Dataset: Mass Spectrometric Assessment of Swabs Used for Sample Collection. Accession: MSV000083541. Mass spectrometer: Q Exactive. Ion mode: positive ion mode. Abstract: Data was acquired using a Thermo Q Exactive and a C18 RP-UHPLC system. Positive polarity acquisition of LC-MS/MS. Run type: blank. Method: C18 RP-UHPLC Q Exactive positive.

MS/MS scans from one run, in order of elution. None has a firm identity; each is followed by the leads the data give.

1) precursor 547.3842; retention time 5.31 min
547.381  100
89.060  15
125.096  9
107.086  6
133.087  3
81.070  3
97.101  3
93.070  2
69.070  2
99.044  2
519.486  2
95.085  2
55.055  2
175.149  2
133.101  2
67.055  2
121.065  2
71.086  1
Tentative composition C27H56NaO9+. Another ion of the same compound would help confirm this.

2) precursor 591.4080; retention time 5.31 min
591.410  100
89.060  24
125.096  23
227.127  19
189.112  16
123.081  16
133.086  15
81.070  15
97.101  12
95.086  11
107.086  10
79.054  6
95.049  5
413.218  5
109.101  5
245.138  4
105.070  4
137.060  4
[M+Na]+ of C29H60O10; a weak lead is CCCCCCCCCCCOCCOCCOCCOCCOCCOCCOCCOCCOCCO or something close to it. Another ion of the same compound would help confirm this.

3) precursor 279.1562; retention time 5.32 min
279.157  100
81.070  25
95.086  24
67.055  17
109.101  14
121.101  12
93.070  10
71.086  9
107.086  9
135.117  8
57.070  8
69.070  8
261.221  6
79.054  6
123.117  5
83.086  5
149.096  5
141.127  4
Tentative composition C14H24NaO4+.

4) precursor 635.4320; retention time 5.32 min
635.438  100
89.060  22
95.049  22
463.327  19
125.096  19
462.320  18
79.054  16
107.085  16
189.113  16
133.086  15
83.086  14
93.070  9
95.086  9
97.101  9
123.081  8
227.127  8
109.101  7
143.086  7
C31H64NaO11+; most likely C31H64O11 as [M+Na]+. No structure assigned. Another ion of the same compound would help confirm this.

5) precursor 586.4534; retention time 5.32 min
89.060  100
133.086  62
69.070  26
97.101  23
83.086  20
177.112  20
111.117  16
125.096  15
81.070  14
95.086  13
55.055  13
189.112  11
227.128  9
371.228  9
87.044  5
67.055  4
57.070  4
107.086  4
Peaks explained: 133.086 C6H13O3+, 97.101 C7H13+, 89.060 C4H9O2+, 69.070 C5H9+. [M+NH4]+ of C29H60O10; a weak lead is CCCCCCCCCCCOCCOCCOCCOCCOCCOCCOCCOCCOCCO or something close to it.
Ranked candidates for C29H60O10 [M+NH4]+: CCCCCCCCCCCC(O)COCCOCCOCCOCCOCCOCCOCCOCCO (in silico): 0.11; CCCCCCCCCCCOCCOCCOCCOCCOCCOCCOCCOCCOCCO: 0.05; not listed: 0.84

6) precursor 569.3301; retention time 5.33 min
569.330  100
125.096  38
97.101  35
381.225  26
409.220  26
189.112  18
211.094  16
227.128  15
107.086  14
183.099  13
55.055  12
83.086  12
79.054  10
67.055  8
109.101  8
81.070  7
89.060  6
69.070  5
Tentative composition C28H50NaO10+.

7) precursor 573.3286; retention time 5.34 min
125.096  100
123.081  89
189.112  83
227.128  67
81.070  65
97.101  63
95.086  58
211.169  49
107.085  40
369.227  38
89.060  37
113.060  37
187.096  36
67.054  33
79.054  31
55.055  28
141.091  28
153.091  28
Low-mass fragments fit 125.096 C8H13O+, 123.081 C8H11O+, 113.060 C6H9O2+, 107.085 C8H11+, 97.101 C7H13+, 95.086 C7H11+, 89.060 C4H9O2+, 81.070 C6H9+. Commonly read as 89.060 (polyethylene glycol unit), though other structures fit. Ranked ion formulas (unconfirmed): C29H49O11+ 0.18.

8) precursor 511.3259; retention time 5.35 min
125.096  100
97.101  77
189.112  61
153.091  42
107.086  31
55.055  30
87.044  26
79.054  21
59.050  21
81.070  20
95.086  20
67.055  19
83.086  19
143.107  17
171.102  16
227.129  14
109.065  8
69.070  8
Assigned ions: 189.112 C9H17O4+, 125.096 C8H13O+, 97.101 C7H13+. C28H47O8+; most likely C28H46O8 as [M+H]+. No structure assigned.

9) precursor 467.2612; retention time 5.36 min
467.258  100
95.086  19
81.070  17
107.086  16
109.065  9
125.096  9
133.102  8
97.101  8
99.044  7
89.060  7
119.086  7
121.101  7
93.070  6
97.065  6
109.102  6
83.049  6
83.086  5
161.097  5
Low-mass fragments fit 133.102 C10H13+, 125.096 C8H13O+, 109.065 C7H9O+, 107.086 C8H11+, 99.044 C5H7O2+, 97.101 C7H13+, 95.086 C7H11+, 81.070 C6H9+.

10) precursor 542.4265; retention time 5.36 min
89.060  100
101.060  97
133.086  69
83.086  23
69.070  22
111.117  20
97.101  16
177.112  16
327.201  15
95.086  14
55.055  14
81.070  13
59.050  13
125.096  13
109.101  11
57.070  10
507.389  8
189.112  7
[M+NH4]+ of C27H56O9; a weak lead is CCCCCCCCCCCOCCOCCOCCOCCOCCOCCOCCOCCO or something close to it. A better scan would help confirm this.
Ranked candidates for C27H56O9 [M+NH4]+: CCCCCCCCCCCOCCOCCOCCOCCOCCOCCOCCOCCO: 0.37; not listed: 0.63

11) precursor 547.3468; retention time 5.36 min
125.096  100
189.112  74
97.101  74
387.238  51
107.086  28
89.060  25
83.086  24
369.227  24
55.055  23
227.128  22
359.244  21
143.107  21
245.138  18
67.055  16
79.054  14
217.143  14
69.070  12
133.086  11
C28H51O10+; most likely C28H50O10 as [M+H]+. No structure assigned.

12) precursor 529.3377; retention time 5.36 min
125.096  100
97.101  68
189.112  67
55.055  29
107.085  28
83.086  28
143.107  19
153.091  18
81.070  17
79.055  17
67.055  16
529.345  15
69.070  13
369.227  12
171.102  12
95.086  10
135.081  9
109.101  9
Tentative composition C28H49O9+. Another ion of the same compound would help confirm this.

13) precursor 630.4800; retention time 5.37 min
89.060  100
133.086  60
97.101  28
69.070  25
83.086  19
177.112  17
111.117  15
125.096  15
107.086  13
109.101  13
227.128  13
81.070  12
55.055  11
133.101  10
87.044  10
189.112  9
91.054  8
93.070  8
[M+NH4]+ of C31H64O11; a weak lead is CCCCCCCCCCCOCCOCCOCCOCCOCCOCCOCCOCCOCCOCCO or something close to it.
Ranked candidates for C31H64O11 [M+NH4]+: CCCCCCCCCCCC(O)COCCOCCOCCOCCOCCOCCOCCOCCOCCO (in silico): 0.07; CCCCCCCCCCCOCCOCCOCCOCCOCCOCCOCCOCCOCCOCCO: 0.03; not listed: 0.90

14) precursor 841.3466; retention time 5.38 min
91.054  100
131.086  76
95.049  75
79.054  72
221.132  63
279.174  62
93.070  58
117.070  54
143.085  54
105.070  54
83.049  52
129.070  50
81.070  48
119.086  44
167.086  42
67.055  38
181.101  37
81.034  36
Low-mass fragments fit 143.085 C11H11+, 131.086 C10H11+, 117.070 C9H9+, 105.070 C8H9+, 95.049 C6H7O+, 93.070 C7H9+, 91.054 C7H7+, 79.054 C6H7+. Commonly read as 91.054 (benzyl or tropylium), though other structures fit.

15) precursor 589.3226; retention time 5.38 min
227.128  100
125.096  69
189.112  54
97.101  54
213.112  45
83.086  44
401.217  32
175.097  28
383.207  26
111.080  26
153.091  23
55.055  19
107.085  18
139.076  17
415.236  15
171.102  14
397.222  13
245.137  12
Tentative composition C29H49O12+.
